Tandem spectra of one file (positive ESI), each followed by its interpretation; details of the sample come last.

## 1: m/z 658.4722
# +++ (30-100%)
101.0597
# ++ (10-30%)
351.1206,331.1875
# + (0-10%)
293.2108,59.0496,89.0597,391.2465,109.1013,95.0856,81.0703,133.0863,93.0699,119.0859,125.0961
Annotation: Low-mass fragments fit 109.1013 C8H13+, 95.0856 C7H11+, 89.0597 C4H9O2+, 81.0703 C6H9+, 59.0496 C3H7O+. RT = 4.1 min

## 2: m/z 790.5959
# +++ (30-100%)
59.0496 [C3H7O+],117.0910 [C6H13O2+]
# ++ (10-30%)
175.1328 [C9H19O3+]
# + (0-10%)
57.0340 [C3H5O+],115.0753 [C6H11O2+],233.1749 [C12H25O4+]
Annotation: Likely CC(O)COC(C)COC(C)COC(C)COC(C)COC(C)COC(C)COC(C)COC(C)COC(C)COC(C)COC(C)COC(C)CO (C39H80O14, [M+NH4]+). Likely class: Organooxygen compounds. RT = 4.1 min.
Structure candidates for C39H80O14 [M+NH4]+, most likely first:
  CC(O)COC(C)COC(C)COC(C)COC(C)COC(C)COC(C)COC(C)COC(C)COC(C)COC(C)COC(C)COC(C)CO (0.77)
  something else (0.23)

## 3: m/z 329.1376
# +++ (30-100%)
163.0753 [C10H11O2+],149.0597 [C9H9O2+],119.0491 [C8H7O+]
# ++ (10-30%)
125.0960 [C8H13O+],105.0335 [C7H5O+],164.0787
# + (0-10%)
150.0631,55.0183 [C3H3O+]
Annotation: Tentatively 2-(2-benzoyloxyethoxy)ethyl 4-methylbenzoate, Cc1ccc(C(=O)OCCOCCOC(=O)c2ccccc2)cc1 (C19H20O5, [M+H]+). RT = 4.1 min.
Structure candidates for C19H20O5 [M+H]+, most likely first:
  2-(2-benzoyloxyethoxy)ethyl 4-methylbenzoate, Cc1ccc(C(=O)OCCOCCOC(=O)c2ccccc2)cc1 (0.60)
  something else (0.40)

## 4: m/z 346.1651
# +++ (30-100%)
163.0753 [C10H11O2+],149.0597 [C9H9O2+]
# ++ (10-30%)
119.0491 [C8H7O+],164.0787
# + (0-10%)
150.0631,105.0335 [C7H5O+]
Annotation: Tentatively 2-(2-benzoyloxyethoxy)ethyl 4-methylbenzoate, Cc1ccc(C(=O)OCCOCCOC(=O)c2ccccc2)cc1 or a related isomer (C19H20O5, [M+NH4]+). RT = 4.1 min.
Structure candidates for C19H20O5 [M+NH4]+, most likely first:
  2-(2-benzoyloxyethoxy)ethyl 4-methylbenzoate, Cc1ccc(C(=O)OCCOCCOC(=O)c2ccccc2)cc1 (0.39)
  Cc1cccc(C(=O)OCCOCCOC(=O)c2ccccc2)c1 (in silico) (0.04)
  something else (0.57)

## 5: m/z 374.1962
# +++ (30-100%)
163.0755 [C10H11O2+],149.0599 [C9H9O2+],93.0700 [C7H9+],95.0856 [C7H11+],81.0700 [C6H9+],105.0336 [C7H5O+],333.2044,109.1013 [C8H13+]
# ++ (10-30%)
121.1013 [C9H13+],67.0546 [C5H7+],107.0856 [C8H11+],71.0858 [C5H11+],69.0703 [C5H9+],123.0804 [C8H11O+]
Annotation: Likely formula C21H24O5 ([M+NH4]+, ion C21H28NO5+). This scan alone may not settle the call. RT = 4.1 min.
Structure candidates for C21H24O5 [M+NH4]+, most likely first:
  CC(COC(C)C(C)OC(=O)c1ccccc1)OC(=O)c1ccccc1 (in silico) (0.13)
  something else (0.87)

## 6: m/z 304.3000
# +++ (30-100%)
304.2992 [C21H38N+ (precursor)],91.0543 [C7H7+]
# ++ (10-30%)
212.2373 [C14H30N+ loss of C7H8],58.0656 [C3H8N+]
# + (0-10%)
213.2406,92.0575
Annotation: Tentatively Benzododecinium, CCCCCCCCCCCC[N+](C)(C)Cc1ccccc1 or a related isomer (C21H38N, [M]+). Likely class: Benzene and substituted derivatives. RT = 4.1 min.
Structure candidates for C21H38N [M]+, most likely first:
  Benzododecinium, CCCCCCCCCCCC[N+](C)(C)Cc1ccccc1 (0.54)
  something else (0.46)

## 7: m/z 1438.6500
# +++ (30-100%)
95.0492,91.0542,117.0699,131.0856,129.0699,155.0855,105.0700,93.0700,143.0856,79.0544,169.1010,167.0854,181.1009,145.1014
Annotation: Low-mass fragments fit 169.1010 C13H13+, 155.0855 C12H11+, 145.1014 C11H13+, 143.0856 C11H11+, 131.0856 C10H11+, 129.0699 C10H9+, 117.0699 C9H9+, 105.0700 C8H9+, 93.0700 C7H9+, 91.0542 C7H7+, 79.0544 C6H7+. RT = 4.1 min

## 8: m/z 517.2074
# +++ (30-100%)
149.0598 [C9H9O2+]
# ++ (10-30%)
105.0335 [C7H5O+],193.0860 [C11H13O3+]
# + (0-10%)
150.0631,113.0597 [C6H9O2+]
Annotation: Best ion formula, uncertain: C27H33O10+. RT = 4.1 min.
Structure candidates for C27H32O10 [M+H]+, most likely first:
  O=C(CCCC(=O)OCCOCCOC(=O)c1ccccc1)OCCOCCOC(=O)c1ccccc1 (in silico) (0.15)
  CC(C)(C(=O)OCCOCCOC(=O)c1ccccc1)C(=O)OCCOCCOC(=O)c1ccccc1 (in silico) (0.03)
  something else (0.82)

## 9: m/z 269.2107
# +++ (30-100%)
98.9842,251.2004 [C16H27O2+ loss of H2O],121.1012 [C9H13+]
# ++ (10-30%)
81.0701 [C6H9+],57.0704 [C4H9+],71.0858 [C5H11+],205.1952 [C15H25+ loss of CH2O2 + H2O],141.1274 [C9H17O+],135.1168 [C10H15+],93.0699 [C7H9+],95.0855 [C7H11+],107.0854 [C8H11+],69.0702 [C5H9+],123.1168 [C9H15+]
Annotation: The ion is C16H29O3+. RT = 4.1 min

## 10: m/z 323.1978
# +++ (30-100%)
136.9998 [C3H6O4P+]
# ++ (10-30%)
211.0730 [C7H16O5P+],155.0103 [C3H8O5P+]
# + (0-10%)
267.1352 [C11H24O5P+ loss of C4H8],193.0623 [C7H14O4P+]
Annotation: Likely butyl 3-dibutoxyphosphorylpropanoate, CCCCOC(=O)CCP(=O)(OCCCC)OCCCC (C15H31O5P, [M+H]+). Likely class: Organic phosphonic acids and derivatives. RT = 4.1 min.
Structure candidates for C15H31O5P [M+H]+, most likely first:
  butyl 3-dibutoxyphosphorylpropanoate, CCCCOC(=O)CCP(=O)(OCCCC)OCCCC (0.73)
  something else (0.27)

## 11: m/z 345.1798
# +++ (30-100%)
345.1801 [C15H31NaO5P+ (precursor)]
# ++ (10-30%)
289.1171 [C11H23NaO5P+ loss of C4H8],163.0754 [C10H11O2+]
# + (0-10%)
149.0599 [C9H9O2+],215.0444 [C7H13NaO4P+],95.0856 [C7H11+],81.0701 [C6H9+],83.0856 [C6H11+],233.0553 [C7H15NaO5P+],69.0703 [C5H9+],109.1013 [C8H13+],97.1012 [C7H13+],67.0546 [C5H7+],57.0704 [C4H9+]
Annotation: Tentatively butyl 3-dibutoxyphosphorylpropanoate, CCCCOC(=O)CCP(=O)(OCCCC)OCCCC (C15H31O5P, [M+Na]+). Another ion of the same compound would help confirm this. RT = 4.1 min

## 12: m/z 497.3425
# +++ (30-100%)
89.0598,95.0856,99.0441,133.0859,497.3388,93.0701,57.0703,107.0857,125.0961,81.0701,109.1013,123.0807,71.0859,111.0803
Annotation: The ion is C24H51NO7P+. Likely class: Glycerophospholipids. The selected precursor is its M+1 isotope peak. RT = 4.1 min

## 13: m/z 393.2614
# +++ (30-100%)
393.2607 [C21H38NaO5+ (precursor)]
# + (0-10%)
149.0231,81.0701 [C6H9+],71.0857 [C5H11+],227.2010 [C14H27O2+],95.0857 [C7H11+],150.0269,109.1012 [C8H13+],311.1879,89.0596,57.0704 [C4H9+],99.0805 [C6H11O+],93.0699 [C7H9+],107.0854 [C8H11+]
Annotation: Likely formula C21H38O5 ([M+Na]+, ion C21H38NaO5+). RT = 4.1 min

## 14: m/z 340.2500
# +++ (30-100%)
81.0701 [C6H9+],321.2425,121.1012 [C9H13+],95.0855 [C7H11+],93.0700 [C7H9+],109.1013 [C8H13+],97.1012 [C7H13+],69.0702 [C5H9+],67.0546 [C5H7+],107.0855 [C8H11+],139.1118 [C9H15O+],83.0857 [C6H11+],135.1168 [C10H15+],125.0962 [C8H13O+]
Annotation: Best ion formula, uncertain: C19H34NO4+. RT = 4.1 min

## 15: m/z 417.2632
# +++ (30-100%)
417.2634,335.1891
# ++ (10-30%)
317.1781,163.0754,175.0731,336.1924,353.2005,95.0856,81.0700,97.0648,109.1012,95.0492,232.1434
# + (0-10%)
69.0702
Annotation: Best ion formula, uncertain: C25H37O5+. RT = 4.1 min

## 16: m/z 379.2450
# +++ (30-100%)
379.2453 [C22H35O5+ (precursor)]
# ++ (10-30%)
163.0754 [C10H11O2+],337.1049,99.0805 [C6H11O+],71.0858 [C5H11+]
# + (0-10%)
82.9453,95.0855 [C7H11+],81.0700 [C6H9+],105.0337 [C7H5O+],109.1014 [C8H13+],107.0856 [C8H11+],69.0702 [C5H9+],97.0649 [C6H9O+],57.0704 [C4H9+]
Annotation: Best ion formula, uncertain: C22H35O5+. This scan alone may not settle the call. RT = 4.1 min

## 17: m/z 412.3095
# +++ (30-100%)
319.2265 [C20H31O3+ loss of C3H11NO2],99.0441 [C5H7O2+]
# ++ (10-30%)
301.2156 [C20H29O2+],93.0699 [C7H9+],320.2297,95.0856 [C7H11+],81.0701 [C6H9+],359.2585 [C23H35O3+ loss of 2 H2O + NH3],107.0857 [C8H11+],377.2686 [C23H37O4+ loss of H2O + NH3],125.0961 [C8H13O+],71.0495 [C4H7O+],109.1011 [C8H13+],97.1012 [C7H13+]
Annotation: Best ion formula, uncertain: C23H42NO5+. RT = 4.2 min

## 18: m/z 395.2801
# +++ (30-100%)
395.2782 [C23H39O5+ (precursor)],163.0753 [C10H11O2+]
# ++ (10-30%)
199.1327 [C11H19O3+],319.2265 [C20H31O3+ loss of C3H8O2],95.0856 [C7H11+],105.0335 [C7H5O+],141.0912 [C8H13O2+],81.0700 [C6H9+],71.0859 [C5H11+],89.0599,113.0961 [C7H13O+],109.1013 [C8H13+],113.0597 [C6H9O2+],107.0857 [C8H11+]
Annotation: Best ion formula, uncertain: C23H39O5+. This scan alone may not settle the call. RT = 4.2 min

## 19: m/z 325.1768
# +++ (30-100%)
156.9898 [C2H6O6P+],213.0523 [C6H14O6P+],138.9791 [C2H4O5P+]
# ++ (10-30%)
98.9842 [H4O4P+]
# + (0-10%)
57.0704 [C4H9+],269.1143 [C10H22O6P+ loss of C4H8],95.0856 [C7H11+],149.0598 [C9H9O2+],81.0701 [C6H9+]
Annotation: Likely formula C14H29O6P ([M+H]+, ion C14H30O6P+). Likely class: Organic phosphonic acids and derivatives. RT = 4.2 min

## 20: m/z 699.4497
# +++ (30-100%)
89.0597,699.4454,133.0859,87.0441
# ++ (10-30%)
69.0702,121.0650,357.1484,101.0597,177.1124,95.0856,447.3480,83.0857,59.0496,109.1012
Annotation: Low-mass fragments fit 109.1012 C8H13+, 95.0856 C7H11+, 89.0597 C4H9O2+, 87.0441 C4H7O2+, 83.0857 C6H11+, 69.0702 C5H9+, 59.0496 C3H7O+. RT = 4.2 min

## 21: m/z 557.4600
# +++ (30-100%)
89.0598,557.4567 [C36H61O4+ (precursor)],133.0860,81.0700 [C6H9+],95.0856 [C7H11+],59.0496 [C3H7O+],93.0700 [C7H9+],109.1013 [C8H13+],71.0859 [C5H11+],119.0856 [C9H11+],87.0442 [C4H7O2+],107.0855 [C8H11+]
# ++ (10-30%)
125.0961 [C8H13O+],69.0702 [C5H9+]
Annotation: Best ion formula, uncertain: C36H61O4+. This scan alone may not settle the call. RT = 4.2 min

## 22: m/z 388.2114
# +++ (30-100%)
163.0754 [C10H11O2+],353.2688,81.0701 [C6H9+],95.0855 [C7H11+],279.2313,109.1012 [C8H13+]
# ++ (10-30%)
67.0546 [C5H7+],105.0335 [C7H5O+],135.1169 [C10H15+],261.2210,93.0699 [C7H9+],69.0702 [C5H9+],107.0854 [C8H11+],354.2725
Annotation: The ion is C22H30NO5+. This scan alone may not settle the call. RT = 4.2 min

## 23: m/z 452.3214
# +++ (30-100%)
89.0598 [C4H9O2+],163.1329 [C8H19O3+ (*OCCOCCOCCCC)],155.0703 [C8H11O3+],145.1223 [C8H17O2+ (*CCOCCOCCCC)],317.1956,217.1072 [C10H17O5+]
# ++ (10-30%)
255.1588,107.0703 [C4H11O3+],157.0860 [C8H13O3+],111.0440 [C6H7O2+],57.0704 [C4H9+ (*CCCC)],173.0809 [C8H13O4+],101.0961 [C6H13O+ (*CCOCCCC)],273.1694
Annotation: Likely Bis[2-(2-butoxyethoxy)ethyl] hexandioate, CCCCOCCOCCOC(=O)CCCCC(=O)OCCOCCOCCCC (C22H42O8, [M+NH4]+). RT = 4.2 min.
Structure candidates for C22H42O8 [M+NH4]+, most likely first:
  Bis[2-(2-butoxyethoxy)ethyl] hexandioate, CCCCOCCOCCOC(=O)CCCCC(=O)OCCOCCOCCCC (0.71)
  bis[2-(2-butoxyethoxy)ethyl] 2-propylpropanedioate, CCCCOCCOCCOC(=O)C(CCC)C(=O)OCCOCCOCCCC (0.03)
  something else (0.26)

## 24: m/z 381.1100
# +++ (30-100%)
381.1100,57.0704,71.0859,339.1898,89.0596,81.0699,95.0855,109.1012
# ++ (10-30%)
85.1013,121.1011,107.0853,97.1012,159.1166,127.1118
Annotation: Low-mass fragments fit 159.1166 C12H15+, 121.1011 C9H13+, 109.1012 C8H13+, 107.0853 C8H11+, 97.1012 C7H13+, 95.0855 C7H11+, 89.0596 C4H9O2+, 85.1013 C6H13+, 81.0699 C6H9+, 71.0859 C5H11+, 57.0704 C4H9+. RT = 4.3 min

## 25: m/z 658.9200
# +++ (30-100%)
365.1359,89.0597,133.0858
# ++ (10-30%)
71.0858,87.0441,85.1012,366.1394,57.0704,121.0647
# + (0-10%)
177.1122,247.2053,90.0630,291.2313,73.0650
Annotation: Low-mass fragments fit 89.0597 C4H9O2+, 87.0441 C4H7O2+, 85.1012 C6H13+, 71.0858 C5H11+, 57.0704 C4H9+. RT = 4.3 min

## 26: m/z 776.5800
# +++ (30-100%)
89.0598 [C4H9O2+],133.0859 [C6H13O3+],57.0704 [C4H9+],71.0859 [C5H11+]
# ++ (10-30%)
85.1013 [C6H13+],177.1122 [C8H17O4+],87.0442 [C4H7O2+],117.0910 [C6H13O2+]
# + (0-10%)
73.0651 [C4H9O+],111.1169 [C8H15+],99.1169 [C7H15+],69.0703 [C5H9+],447.3469,97.1012 [C7H13+]
Annotation: Likely formula C38H78O14 ([M+NH4]+, ion C38H82NO14+). Likely class: Organooxygen compounds. RT = 4.4 min.
Structure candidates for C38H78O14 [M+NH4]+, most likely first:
  CCCCCCCCCCCCOCCOCCOCCOCCOCCOCCOCCOCCOCCOCCOCCOCCOCCO (0.30)
  something else (0.70)

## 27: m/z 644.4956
# +++ (30-100%)
89.0598 [C4H9O2+],133.0859 [C6H13O3+],57.0704 [C4H9+],71.0858 [C5H11+]
# ++ (10-30%)
85.1013 [C6H13+],177.1121 [C8H17O4+]
# + (0-10%)
87.0442 [C4H7O2+],117.0910 [C6H13O2+],73.0651 [C4H9O+],99.1168 [C7H15+],111.1169 [C8H15+],97.1012 [C7H13+],69.0702 [C5H9+]
Annotation: Tentatively CCCCCCCCCCCCOCCOCCOCCOCCOCCOCCOCCOCCOCCOCCO or a related isomer (C32H66O11, [M+NH4]+). Likely class: Organooxygen compounds. RT = 4.4 min.
Structure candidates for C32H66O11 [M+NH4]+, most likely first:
  CCCCCCCCCCCCOCCOCCOCCOCCOCCOCCOCCOCCOCCOCCO (0.54)
  something else (0.46)

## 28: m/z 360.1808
# +++ (30-100%)
163.0754 [C10H11O2+],105.0335 [C7H5O+]
# ++ (10-30%)
164.0788
Annotation: Tentatively Di(propylene glycol) dibenzoate, CC(COCC(C)OC(=O)c1ccccc1)OC(=O)c1ccccc1 (C20H22O5, [M+NH4]+). Likely class: Benzene and substituted derivatives. RT = 4.4 min.
Structure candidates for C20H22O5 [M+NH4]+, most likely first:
  Di(propylene glycol) dibenzoate, CC(COCC(C)OC(=O)c1ccccc1)OC(=O)c1ccccc1 (0.63)
  2-(2-benzoyloxypropoxy)propyl benzoate, CC(COC(=O)c1ccccc1)OCC(C)OC(=O)c1ccccc1 (0.14)
  2-(1-benzoyloxypropan-2-yloxy)propyl benzoate, CC(COC(=O)c1ccccc1)OC(C)COC(=O)c1ccccc1 (0.06)
  3-(3-benzoyloxypropoxy)propyl benzoate, O=C(OCCCOCCCOC(=O)c1ccccc1)c1ccccc1 (0.04)
  something else (0.13)

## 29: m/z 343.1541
# +++ (30-100%)
163.0754 [C10H11O2+],105.0335 [C7H5O+]
# ++ (10-30%)
164.0788
# + (0-10%)
106.0369
Annotation: Tentatively Di(propylene glycol) dibenzoate, CC(COCC(C)OC(=O)c1ccccc1)OC(=O)c1ccccc1 (C20H22O5, [M+H]+). Likely class: Benzene and substituted derivatives. RT = 4.4 min.
Structure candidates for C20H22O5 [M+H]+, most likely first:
  Di(propylene glycol) dibenzoate, CC(COCC(C)OC(=O)c1ccccc1)OC(=O)c1ccccc1 (0.61)
  2-(2-benzoyloxypropoxy)propyl benzoate, CC(COC(=O)c1ccccc1)OCC(C)OC(=O)c1ccccc1 (0.11)
  3-(3-benzoyloxypropoxy)propyl benzoate, O=C(OCCCOCCCOC(=O)c1ccccc1)c1ccccc1 (0.10)
  2-(1-benzoyloxypropan-2-yloxy)propyl benzoate, CC(COC(=O)c1ccccc1)OC(C)COC(=O)c1ccccc1 (0.09)
  something else (0.09)

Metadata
Source: Homo sapiens
Mass spectrometer: Q Exactive
Time: day 6
Material: arm skin swab
Method: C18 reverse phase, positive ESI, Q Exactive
Extract: ethanol-water (9:1)
MassIVE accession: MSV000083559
